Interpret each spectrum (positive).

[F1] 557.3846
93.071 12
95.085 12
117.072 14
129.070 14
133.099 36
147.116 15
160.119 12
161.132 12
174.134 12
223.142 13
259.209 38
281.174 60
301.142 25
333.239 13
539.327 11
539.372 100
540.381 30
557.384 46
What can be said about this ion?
Ion formula probably C34H53O6+. Retention time: 460 s.
Annotated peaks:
- 93.071 C7H9+
- 95.085 C7H11+
- 129.070 C10H9+
- 147.116 C11H15+
- 161.132 C12H17+
- 281.174 C16H25O4+
- 301.142 C18H21O4+
- 539.372 C34H51O5+ (loss of H2O)
- 540.381 C34H52O5+•
- 557.384 C34H53O6+ precursor
Chance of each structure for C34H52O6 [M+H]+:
- CC1=CC(C)C(CC(C)C)OC(=O)C(C)=CC=CC=CCCCC(O)CC(=O)C(C)C(O)CCC(C)C(=O)C=C1 14%
- not listed 86%

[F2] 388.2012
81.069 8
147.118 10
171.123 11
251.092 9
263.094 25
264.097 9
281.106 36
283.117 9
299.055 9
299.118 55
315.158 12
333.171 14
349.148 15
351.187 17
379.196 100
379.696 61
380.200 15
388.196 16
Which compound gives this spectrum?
Fragments with one fitting formula: 171.123 C7H15N4O+, 81.069 C6H9+. Retention time: 460 s.

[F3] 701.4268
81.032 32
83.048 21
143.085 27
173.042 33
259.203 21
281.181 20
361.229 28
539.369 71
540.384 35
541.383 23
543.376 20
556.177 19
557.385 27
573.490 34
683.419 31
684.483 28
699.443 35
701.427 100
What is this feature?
Ion formula probably C40H61O10+. A better scan would help confirm this. Retention time: 460 s.

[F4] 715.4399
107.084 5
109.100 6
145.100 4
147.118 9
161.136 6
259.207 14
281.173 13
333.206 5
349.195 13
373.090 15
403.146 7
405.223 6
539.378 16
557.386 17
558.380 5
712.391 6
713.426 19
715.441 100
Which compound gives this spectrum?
Ion formula probably C39H64NaO10+. A better scan would help confirm this. Retention time: 461 s.

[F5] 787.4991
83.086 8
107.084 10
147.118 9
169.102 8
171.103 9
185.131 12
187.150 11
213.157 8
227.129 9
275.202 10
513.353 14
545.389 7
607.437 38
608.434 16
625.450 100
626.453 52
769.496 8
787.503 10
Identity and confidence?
Mass differences fit C6H12O6 to 607.437. Fragments with one fitting formula: 169.102 C13H13+, 147.118 C11H15+, 83.086 C6H11+. Retention time: 464 s.

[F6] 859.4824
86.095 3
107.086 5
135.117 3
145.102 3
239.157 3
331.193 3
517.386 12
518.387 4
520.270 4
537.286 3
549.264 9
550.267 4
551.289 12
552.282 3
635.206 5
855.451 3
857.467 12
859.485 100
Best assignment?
Fragments with one fitting formula: 145.102 C11H13+, 135.117 C10H15+, 107.086 C8H11+. Retention time: 464 s.

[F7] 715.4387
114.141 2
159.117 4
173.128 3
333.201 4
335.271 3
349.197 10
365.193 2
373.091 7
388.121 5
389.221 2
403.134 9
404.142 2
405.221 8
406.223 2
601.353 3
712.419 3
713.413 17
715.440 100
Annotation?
Ion formula probably C39H64NaO10+. A better scan would help confirm this. Retention time: 465 s.

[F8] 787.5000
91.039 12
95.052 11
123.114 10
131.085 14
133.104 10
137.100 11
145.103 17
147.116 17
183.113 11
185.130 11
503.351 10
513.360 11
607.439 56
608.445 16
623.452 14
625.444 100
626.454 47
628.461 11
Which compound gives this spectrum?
Mass differences fit C6H10O5 to 625.444, C6H12O6 to 607.439. Fragments with one fitting formula: 131.085 C10H11+, 91.039 C3H7O3+. Retention time: 466 s.

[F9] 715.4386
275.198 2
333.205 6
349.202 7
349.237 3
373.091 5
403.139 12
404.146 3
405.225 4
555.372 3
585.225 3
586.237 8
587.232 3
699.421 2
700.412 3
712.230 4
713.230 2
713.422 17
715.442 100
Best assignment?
Ion formula probably C39H64NaO10+. A better scan would help confirm this. Retention time: 467 s.

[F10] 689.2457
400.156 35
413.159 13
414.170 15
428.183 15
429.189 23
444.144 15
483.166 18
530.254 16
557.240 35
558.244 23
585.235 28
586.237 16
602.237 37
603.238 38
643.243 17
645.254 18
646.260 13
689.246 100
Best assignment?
Mass differences fit CO2 to 645.254. Retention time: 467 s.

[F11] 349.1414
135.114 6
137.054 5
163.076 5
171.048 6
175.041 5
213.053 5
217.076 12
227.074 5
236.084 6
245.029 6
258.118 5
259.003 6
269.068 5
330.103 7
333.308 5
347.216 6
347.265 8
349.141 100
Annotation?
Ion formula probably C20H22NaO4+. A better scan would help confirm this. Retention time: 467 s.

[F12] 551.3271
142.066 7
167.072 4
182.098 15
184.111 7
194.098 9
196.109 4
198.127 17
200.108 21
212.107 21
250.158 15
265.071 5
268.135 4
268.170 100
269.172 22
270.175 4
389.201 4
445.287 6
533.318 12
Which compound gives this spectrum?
Mass differences fit H2O to 533.318. Fragments with one fitting formula: 142.066 C10H8N+. Retention time: 468 s.

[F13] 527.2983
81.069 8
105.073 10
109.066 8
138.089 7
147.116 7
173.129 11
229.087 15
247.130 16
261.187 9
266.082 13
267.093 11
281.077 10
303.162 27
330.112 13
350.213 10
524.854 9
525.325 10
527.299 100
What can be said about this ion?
Fragments with one fitting formula: 147.116 C11H15+, 109.066 C7H9O+, 81.069 C6H9+. Retention time: 474 s.

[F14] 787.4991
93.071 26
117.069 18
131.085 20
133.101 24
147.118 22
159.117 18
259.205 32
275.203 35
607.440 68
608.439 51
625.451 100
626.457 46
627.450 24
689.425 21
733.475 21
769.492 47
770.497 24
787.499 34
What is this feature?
Fragments with one fitting formula: 159.117 C12H15+, 147.118 C11H15+, 133.101 C10H13+, 131.085 C10H11+, 117.069 C9H9+. Retention time: 474 s.

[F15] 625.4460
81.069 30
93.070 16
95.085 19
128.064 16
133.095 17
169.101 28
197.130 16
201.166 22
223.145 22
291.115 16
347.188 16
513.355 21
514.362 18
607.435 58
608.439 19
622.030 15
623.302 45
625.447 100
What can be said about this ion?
Ion formula probably C39H61O6+. Retention time: 475 s.

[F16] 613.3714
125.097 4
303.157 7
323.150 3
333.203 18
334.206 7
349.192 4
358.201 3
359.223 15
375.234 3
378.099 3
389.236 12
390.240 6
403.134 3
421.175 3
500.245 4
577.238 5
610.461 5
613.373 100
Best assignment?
Ion formula probably C34H54NaO8+. Retention time: 475 s.

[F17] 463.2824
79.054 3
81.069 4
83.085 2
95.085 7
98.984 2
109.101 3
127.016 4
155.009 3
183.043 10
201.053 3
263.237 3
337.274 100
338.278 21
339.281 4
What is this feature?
[M+H]+ of C23H43O7P; a weak lead is CCCCCC=CCC=CCCCCCCCC(=O)OCC(O)COP(=O)(O)OCC or something close to it. Class: Glycerophospholipids. Retention time: 476 s.
Annotated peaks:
- 81.069 C6H9+
- 95.085 C7H11+
- 127.016 C2H8O4P+
- 183.043 C12H7O2+
- 337.274 C21H37O3+
Chance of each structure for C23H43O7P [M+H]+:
- CCCCCC=CCC=CCCCCCCCC(=O)OCC(O)COP(=O)(O)OCC 41%
- CCCCCC=CCC=CCCCCCCCC(=O)OC(CO)COP(=O)(O)OCC (in silico) 5%
- not listed 54%

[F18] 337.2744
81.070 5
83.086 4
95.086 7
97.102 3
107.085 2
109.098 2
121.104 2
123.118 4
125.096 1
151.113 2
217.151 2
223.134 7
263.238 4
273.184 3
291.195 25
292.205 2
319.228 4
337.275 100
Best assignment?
Ion formula probably C21H37O3+. A better scan would help confirm this. Retention time: 477 s.
Annotated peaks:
- 81.070 C6H9+
- 83.086 C6H11+
- 95.086 C7H11+
- 97.102 C7H13+
- 107.085 C8H11+
- 123.118 C9H15+
- 125.096 C8H13O+
- 223.134 C13H19O3+
- 263.238 C18H31O+ (loss of C3H6O2)
- 337.275 C21H37O3+ precursor

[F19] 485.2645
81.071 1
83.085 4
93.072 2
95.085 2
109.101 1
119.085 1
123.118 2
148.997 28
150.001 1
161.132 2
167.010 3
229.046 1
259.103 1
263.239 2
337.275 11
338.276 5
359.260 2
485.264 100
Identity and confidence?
[M+Na]+ of C23H43O7P; a weak lead is CCCCCC=CCC=CCCCCCCCC(=O)OCC(O)COP(=O)(O)OCC or something close to it. Class: Glycerophospholipids. Retention time: 477 s.
Annotated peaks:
- 83.085 C6H11+
- 95.085 C7H11+
- 109.101 C8H13+
- 119.085 C9H11+
- 148.997 C2H7NaO4P+
- 161.132 C12H17+
- 337.275 C21H37O3+
- 485.264 C23H43NaO7P+ precursor
Chance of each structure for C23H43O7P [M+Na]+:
- CCCCCC=CCC=CCCCCCCCC(=O)OCC(O)COP(=O)(O)OCC 35%
- CCCCCC=CCC=CCCCCCCCC(=O)OCC(O)COP(=O)(OC)OC (in silico) 7%
- not listed 58%

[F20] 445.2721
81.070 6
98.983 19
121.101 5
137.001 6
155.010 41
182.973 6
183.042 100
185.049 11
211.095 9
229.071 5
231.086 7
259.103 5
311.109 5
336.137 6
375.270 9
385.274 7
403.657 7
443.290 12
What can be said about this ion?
Ion formula probably C22H41N2O5S+. A better scan would help confirm this. Retention time: 477 s.

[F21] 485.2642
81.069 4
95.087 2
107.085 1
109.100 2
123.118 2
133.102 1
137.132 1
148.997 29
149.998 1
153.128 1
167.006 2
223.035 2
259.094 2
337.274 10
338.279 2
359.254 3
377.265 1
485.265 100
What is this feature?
[M+Na]+ of C23H43O7P; a weak lead is CCCCCC=CCC=CCCCCCCCC(=O)OCC(O)COP(=O)(O)OCC or something close to it. Class: Glycerophospholipids. Retention time: 478 s.
Annotated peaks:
- 81.069 C6H9+
- 148.997 C2H7NaO4P+
- 223.035 C5H13NaO6P+
- 337.274 C21H37O3+
- 359.254 C21H36NaO3+
- 377.265 C21H38NaO4+
- 485.265 C23H43NaO7P+ precursor
Chance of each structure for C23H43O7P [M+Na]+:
- CCCCCC=CCC=CCCCCCCCC(=O)OCC(O)COP(=O)(O)OCC 35%
- CCCCCC=CCC=CCCCCCCCC(=O)OCC(O)COP(=O)(OC)OC (in silico) 7%
- not listed 58%

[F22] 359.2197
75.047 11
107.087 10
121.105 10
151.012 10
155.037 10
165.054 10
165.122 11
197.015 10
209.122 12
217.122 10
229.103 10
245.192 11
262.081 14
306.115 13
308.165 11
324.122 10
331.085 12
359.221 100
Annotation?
Ion formula probably C20H32NaO4+. A better scan would help confirm this. Retention time: 478 s.

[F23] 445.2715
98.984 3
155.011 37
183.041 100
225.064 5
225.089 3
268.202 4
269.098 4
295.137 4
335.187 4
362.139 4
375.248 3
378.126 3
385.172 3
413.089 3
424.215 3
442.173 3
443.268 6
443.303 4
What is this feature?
Ion formula probably C22H41N2O5S+. A better scan would help confirm this. Retention time: 479 s.
Annotated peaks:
- 183.041 C7H7N2O4+

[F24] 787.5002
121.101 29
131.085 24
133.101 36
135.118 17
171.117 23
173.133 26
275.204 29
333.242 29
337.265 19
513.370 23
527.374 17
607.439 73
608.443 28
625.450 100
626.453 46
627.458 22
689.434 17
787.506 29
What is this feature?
Mass differences fit C6H10O5 to 625.450, C6H12O6 to 607.439. Fragments with one fitting formula: 173.133 C13H17+, 171.117 C13H15+, 133.101 C10H13+, 131.085 C10H11+, 121.101 C9H13+. Retention time: 480 s.

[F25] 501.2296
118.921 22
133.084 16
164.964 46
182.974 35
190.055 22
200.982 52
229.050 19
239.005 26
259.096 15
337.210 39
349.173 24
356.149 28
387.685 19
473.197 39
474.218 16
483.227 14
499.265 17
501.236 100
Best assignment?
Mass differences fit HCN to 474.218, C2H4 to 473.197. Retention time: 481 s.

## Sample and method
Organism: Citrus sinensis
MS platform: maXis 4G
Preparation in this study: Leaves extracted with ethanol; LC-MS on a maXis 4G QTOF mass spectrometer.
Material: leaf
Method: maXis 4G LC-MS
Extract: ethanol
Study: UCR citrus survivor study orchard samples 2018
